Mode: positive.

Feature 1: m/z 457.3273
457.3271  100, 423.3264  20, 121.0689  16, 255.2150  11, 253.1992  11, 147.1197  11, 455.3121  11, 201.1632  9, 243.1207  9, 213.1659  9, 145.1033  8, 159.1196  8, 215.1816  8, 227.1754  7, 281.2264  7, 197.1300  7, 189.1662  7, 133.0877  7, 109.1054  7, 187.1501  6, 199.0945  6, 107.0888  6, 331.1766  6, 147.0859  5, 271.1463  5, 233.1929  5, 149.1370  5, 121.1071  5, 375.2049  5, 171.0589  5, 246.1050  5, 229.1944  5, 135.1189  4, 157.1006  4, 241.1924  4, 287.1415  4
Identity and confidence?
Composition C29H45O4+; not identified further. This scan alone may not settle the call. Eluted at 6.1 min.

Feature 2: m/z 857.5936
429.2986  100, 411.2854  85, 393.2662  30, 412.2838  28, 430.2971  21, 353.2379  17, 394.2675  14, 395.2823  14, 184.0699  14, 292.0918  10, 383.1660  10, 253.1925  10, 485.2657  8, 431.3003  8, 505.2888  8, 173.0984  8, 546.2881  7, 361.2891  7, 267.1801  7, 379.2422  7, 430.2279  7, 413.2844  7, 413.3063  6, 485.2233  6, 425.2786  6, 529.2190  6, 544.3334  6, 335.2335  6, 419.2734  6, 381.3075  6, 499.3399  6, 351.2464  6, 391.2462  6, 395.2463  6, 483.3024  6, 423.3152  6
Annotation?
Tentative composition C54H81O8+. This ion alone may not settle the call. Estimated probability 0.83. Eluted at 6.0 min.

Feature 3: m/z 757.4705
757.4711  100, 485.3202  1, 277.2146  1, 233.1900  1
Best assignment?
C38H70NaO13+; most likely C38H70O13 as [M+Na]+. No structure assigned. This ion alone may not settle the call. Estimated probability 0.92. Eluted at 6.1 min.

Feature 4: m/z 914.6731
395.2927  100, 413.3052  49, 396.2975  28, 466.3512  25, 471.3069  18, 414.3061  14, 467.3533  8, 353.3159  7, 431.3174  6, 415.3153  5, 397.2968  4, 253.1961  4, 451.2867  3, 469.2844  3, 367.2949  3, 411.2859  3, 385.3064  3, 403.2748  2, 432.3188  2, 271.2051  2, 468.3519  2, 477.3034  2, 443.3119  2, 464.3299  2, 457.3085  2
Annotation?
Tentative composition C54H92NO10+. This ion alone may not settle the call. Estimated probability 0.88. Eluted at 5.7 min.

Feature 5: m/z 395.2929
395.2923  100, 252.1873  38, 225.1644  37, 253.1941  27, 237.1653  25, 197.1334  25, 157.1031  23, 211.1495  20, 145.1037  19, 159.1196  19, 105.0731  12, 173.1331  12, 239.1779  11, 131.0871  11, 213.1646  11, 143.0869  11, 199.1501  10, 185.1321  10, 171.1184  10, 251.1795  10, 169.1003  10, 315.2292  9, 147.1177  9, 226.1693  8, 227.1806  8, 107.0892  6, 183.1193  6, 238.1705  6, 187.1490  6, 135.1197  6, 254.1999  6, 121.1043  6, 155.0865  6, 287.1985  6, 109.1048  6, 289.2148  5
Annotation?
Main product ions: 253.1941 C19H25+, 237.1653 C18H21+, 225.1644 C17H21+. Tentative composition C27H39O2+. Class: Steroids and steroid derivatives. Estimated probability 0.69. Eluted at 5.6 min.

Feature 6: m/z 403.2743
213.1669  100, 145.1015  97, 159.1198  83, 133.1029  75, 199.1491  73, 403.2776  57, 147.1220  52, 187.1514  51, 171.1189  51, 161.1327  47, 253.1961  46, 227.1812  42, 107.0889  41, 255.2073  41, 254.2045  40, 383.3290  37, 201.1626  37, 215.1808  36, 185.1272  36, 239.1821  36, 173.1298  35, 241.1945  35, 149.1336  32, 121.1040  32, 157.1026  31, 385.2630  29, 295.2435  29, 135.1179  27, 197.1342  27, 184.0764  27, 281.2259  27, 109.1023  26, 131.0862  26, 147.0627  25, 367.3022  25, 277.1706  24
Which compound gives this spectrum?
Ranked ion formulas (unconfirmed): C19H39N4O3S+ (score 0.13, explains 86%). Mass differences fit H2O to 385.2630. Fragments with one fitting formula: 161.1327 C12H17+, 149.1336 C11H17+, 145.1015 C11H13+, 135.1179 C10H15+, 131.0862 C10H11+, 109.1023 C8H13+. Eluted at 5.9 min.

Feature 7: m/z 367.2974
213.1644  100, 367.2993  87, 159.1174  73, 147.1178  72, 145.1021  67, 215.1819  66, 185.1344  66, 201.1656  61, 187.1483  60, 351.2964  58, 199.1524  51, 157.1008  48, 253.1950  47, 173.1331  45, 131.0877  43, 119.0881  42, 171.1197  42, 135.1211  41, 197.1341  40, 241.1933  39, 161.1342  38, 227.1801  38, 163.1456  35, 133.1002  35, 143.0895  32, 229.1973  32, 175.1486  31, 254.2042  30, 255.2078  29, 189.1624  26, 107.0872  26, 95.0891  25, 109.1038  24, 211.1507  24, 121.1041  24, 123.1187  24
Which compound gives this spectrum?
Composition C26H39O+; not identified further. This ion alone may not settle the call. Eluted at 5.7 min.

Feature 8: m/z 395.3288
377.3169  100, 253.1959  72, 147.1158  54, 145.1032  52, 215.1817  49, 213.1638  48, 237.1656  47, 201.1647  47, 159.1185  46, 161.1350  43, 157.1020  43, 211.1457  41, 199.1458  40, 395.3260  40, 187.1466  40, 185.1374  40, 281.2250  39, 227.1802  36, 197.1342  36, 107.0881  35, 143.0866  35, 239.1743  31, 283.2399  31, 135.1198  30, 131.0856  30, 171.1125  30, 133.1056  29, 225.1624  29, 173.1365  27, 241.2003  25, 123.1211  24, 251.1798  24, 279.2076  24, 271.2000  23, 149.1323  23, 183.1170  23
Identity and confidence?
Tentative composition C28H43O+. Class: Steroids and steroid derivatives. This scan alone may not settle the call. Estimated probability 0.82. Eluted at 5.6 min.

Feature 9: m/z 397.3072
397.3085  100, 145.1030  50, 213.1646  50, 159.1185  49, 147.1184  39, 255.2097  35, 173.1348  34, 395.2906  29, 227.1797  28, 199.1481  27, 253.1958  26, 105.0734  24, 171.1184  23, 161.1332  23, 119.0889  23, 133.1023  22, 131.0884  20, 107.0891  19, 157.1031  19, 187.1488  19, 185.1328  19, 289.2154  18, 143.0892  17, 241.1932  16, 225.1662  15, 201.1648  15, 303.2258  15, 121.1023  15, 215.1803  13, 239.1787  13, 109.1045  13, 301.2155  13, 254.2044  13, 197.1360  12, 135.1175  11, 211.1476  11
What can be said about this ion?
Fragments with one fitting formula: 135.1175 C10H15+, 121.1023 C9H13+. Eluted at 5.7 min.

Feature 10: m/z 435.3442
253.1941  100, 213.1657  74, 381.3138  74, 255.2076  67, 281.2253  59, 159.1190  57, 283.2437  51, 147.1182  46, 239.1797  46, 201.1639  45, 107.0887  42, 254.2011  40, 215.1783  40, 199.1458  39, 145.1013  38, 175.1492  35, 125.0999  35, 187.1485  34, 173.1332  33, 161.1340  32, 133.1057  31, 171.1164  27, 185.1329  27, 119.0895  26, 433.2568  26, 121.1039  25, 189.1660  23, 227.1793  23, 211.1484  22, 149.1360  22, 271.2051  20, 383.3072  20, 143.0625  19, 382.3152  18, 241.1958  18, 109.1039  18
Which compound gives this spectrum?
Peaks explained: 381.3138 C27H41O+, 239.1797 C18H23+, 215.1783 C16H23+, 201.1639 C15H21+. C27H47O4+; most likely C27H46O4 as [M+H]+. No structure assigned. Much of the strong signal is not assigned to this ion. Eluted at 5.9 min.

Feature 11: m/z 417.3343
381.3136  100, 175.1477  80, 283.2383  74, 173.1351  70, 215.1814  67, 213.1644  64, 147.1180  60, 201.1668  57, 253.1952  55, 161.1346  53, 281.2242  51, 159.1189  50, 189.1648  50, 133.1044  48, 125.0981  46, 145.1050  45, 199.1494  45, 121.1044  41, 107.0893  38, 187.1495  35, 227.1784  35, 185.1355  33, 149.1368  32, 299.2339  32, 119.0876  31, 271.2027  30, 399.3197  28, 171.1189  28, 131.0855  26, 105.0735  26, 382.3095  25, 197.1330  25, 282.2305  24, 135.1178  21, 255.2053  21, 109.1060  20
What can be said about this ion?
Composition C27H45O3+; not identified further. This scan alone may not settle the call. Much of the strong signal is not assigned to this ion. Eluted at 6.1 min.

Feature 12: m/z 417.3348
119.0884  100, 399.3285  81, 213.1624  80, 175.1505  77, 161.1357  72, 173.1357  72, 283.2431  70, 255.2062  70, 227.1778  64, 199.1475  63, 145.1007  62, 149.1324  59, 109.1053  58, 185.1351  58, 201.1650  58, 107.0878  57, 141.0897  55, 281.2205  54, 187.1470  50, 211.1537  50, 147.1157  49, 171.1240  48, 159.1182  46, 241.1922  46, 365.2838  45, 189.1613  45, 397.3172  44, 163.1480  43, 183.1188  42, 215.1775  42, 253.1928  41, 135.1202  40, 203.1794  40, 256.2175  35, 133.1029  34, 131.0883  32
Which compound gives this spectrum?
Composition C27H45O3+; not identified further. Much of the strong signal is not assigned to this ion. Eluted at 5.5 min.

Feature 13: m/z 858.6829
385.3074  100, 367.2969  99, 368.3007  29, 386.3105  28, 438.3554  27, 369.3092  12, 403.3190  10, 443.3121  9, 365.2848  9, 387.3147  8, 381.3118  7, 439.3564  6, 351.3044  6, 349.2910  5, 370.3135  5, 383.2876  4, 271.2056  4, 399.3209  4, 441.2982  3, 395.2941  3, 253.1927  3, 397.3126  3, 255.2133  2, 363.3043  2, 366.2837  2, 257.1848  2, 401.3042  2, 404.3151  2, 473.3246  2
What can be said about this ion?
C52H92NO8+; most likely C26H44O4 as [2M+NH4]+. No structure assigned. Class: Steroids and steroid derivatives. This ion alone may not settle the call. Estimated probability 0.81. Eluted at 5.7 min.

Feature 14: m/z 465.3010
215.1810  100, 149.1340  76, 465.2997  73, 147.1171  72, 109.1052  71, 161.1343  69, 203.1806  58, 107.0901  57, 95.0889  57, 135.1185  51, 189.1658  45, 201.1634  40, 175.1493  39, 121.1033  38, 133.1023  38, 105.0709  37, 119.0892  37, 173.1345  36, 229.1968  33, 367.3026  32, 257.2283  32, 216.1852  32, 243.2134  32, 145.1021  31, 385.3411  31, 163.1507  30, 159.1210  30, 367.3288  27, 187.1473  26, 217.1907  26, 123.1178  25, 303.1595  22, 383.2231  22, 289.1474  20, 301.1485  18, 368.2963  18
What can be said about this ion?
Main product ions: 201.1634 C15H21+, 189.1658 C11H25S+, 161.1343 C9H21S+, 147.1171 C11H15+. C27H45O4S+; most likely C27H48O6S as [M+H-2H2O]+. No structure assigned. Class: Steroids and steroid derivatives. Estimated probability 0.88. Eluted at 6.0 min.
Ranked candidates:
  CC(CCCC(C)C1CCC2C3C(O)CC4CC(O)CCC4(C)C3CCC12C)COS(=O)(=O)O as [M+H-2H2O]+ (in silico) (0.10)
  CC(C)=CCCC(C)C1CCC2C3CC=C4CC(OS(=O)(=O)O)CCC4(C)C3CCC12C as [M+H]+ (0.07)
  CC(C)C(CCC(C)C1CCC2C3C(O)CC4CC(O)CCC4(C)C3CCC12C)OS(=O)(=O)O as [M+H-2H2O]+ (0.05)
  other (0.78)

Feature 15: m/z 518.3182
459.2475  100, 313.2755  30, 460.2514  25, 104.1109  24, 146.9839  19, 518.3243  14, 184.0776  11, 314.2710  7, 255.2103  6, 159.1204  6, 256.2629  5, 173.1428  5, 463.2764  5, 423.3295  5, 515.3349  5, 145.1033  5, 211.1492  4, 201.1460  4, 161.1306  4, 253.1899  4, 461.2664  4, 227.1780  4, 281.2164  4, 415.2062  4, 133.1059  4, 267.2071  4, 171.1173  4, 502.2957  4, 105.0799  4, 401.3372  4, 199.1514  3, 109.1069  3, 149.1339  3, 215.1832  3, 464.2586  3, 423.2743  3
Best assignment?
Probably LPC 16:0, C24H50NO7P, as [M+Na]+. Estimated probability 0.90. Eluted at 5.9 min.

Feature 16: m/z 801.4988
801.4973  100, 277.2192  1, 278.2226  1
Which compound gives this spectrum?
Tentative composition C40H74NaO14+. This ion alone may not settle the call. Eluted at 6.1 min.

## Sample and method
Source given for the study: animalia
MS platform: maXis
Preparation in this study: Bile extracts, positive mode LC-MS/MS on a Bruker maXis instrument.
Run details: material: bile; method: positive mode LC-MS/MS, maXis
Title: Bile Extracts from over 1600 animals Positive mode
